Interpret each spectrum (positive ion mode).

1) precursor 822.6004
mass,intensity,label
60.0806,0.02,
81.0700,0.04,
95.0854,0.04,
109.1015,0.04,
184.0735,1.00,C5H15NO4P+
197.8133,0.02,
203.1819,0.03,
211.2637,0.02,
225.8937,0.02,
232.8746,0.03,
321.3139,0.04,
395.3523,0.29,C25H47O3+
485.8669,0.03,
565.1336,0.03,
637.8107,0.03,
681.5831,0.47,C45H77O4+ (C2H8NO4P lost)
Assignment: Ion formula probably C47H85NO8P+.

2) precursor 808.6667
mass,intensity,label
103.9506,0.03,
250.2534,0.05,C17H32N+
262.2530,1.00,C18H32N+
280.2624,0.04,
304.1241,0.03,
311.7794,0.02,
517.1861,0.03,
610.5850,0.06,
628.6043,0.17,C42H78NO2+ (C6H12O6 lost)
790.6537,0.09,C48H88NO7+ (H2O lost)
Assignment: Tentatively the lipid HexCer 42:3;O2 (C48H89NO8, [M+H]+).

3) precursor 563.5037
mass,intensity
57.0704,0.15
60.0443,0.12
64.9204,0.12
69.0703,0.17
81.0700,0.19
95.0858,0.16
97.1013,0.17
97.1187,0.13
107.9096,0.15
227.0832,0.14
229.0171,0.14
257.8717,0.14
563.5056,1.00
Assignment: Ion formula probably C36H67O4+.

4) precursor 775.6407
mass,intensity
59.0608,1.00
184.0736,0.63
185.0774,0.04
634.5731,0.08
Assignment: Composition C44H89NO7P+; not identified further. What was isolated is the M+1 isotope of that ion.

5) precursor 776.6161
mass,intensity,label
59.0608,0.14,
60.0812,0.04,
86.0965,0.02,
184.0735,1.00,C5H15NO4P+
776.6224,0.03,C43H87NO8P+ (precursor)
Assignment: C43H87NO8P+; most likely C43H86NO8P as [M+H]+. No structure assigned.

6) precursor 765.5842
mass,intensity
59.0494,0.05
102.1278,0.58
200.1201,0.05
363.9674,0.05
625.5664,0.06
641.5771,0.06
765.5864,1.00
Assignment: Low-mass fragments fit 102.1278 C6H16N+, 59.0494 C3H7O+.

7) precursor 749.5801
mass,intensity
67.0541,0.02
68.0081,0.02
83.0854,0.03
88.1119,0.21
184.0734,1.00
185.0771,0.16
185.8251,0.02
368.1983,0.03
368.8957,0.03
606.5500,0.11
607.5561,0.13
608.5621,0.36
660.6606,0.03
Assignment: Neutral losses: C2H8NO4P to 608.5621. Candidate ion formulas, none certain: C40H82N2O8P+ (score 0.66, explains 85%). The first would be C40H81N2O8P as [M+H]+. If C40H82N2O8P+: peaks explained: 608.5621 C38H74NO4+, 184.0734 C5H15NO4P+, 88.1119 C5H14N+.

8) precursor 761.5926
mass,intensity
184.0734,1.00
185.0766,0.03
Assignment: Likely the lipid PC 34:1 (C42H82NO8P, [M+H]+). What was isolated is the M+1 isotope of that ion.

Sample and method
Sample origin: Homo sapiens
Mass spectrometer: Thermo Q Exactive Orbitrap
Material: prostate cancer cells
Strain: 22Rv1
Extract: butanol-methanol 1:1
Genotype: wild type control
Sample metadata: condition: 22rv1_CTL; chromatography: Reversed phase; Acquity CSH C18 (100 x 2.1mm, 1.7um)
Project: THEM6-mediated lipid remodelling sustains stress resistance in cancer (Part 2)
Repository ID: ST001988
